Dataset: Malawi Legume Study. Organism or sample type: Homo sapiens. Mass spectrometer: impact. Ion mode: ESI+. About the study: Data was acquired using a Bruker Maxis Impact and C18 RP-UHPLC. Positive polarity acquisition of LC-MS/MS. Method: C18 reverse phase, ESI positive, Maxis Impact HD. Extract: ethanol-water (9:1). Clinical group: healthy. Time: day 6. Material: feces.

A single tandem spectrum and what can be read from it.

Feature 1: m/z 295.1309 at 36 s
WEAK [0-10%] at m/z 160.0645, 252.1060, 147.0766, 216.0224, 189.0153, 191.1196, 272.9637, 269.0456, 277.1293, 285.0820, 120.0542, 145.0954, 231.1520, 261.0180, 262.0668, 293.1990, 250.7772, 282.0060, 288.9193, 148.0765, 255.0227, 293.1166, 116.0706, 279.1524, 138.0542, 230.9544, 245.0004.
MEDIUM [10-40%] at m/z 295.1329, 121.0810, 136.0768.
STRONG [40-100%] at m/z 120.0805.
By mass alone: 136.0768 C8H10NO+, 120.0805 C8H10N+, 116.0706 C5H10NO2+. Commonly read as 120.0805 (phenylalanine immonium), though other structures fit.
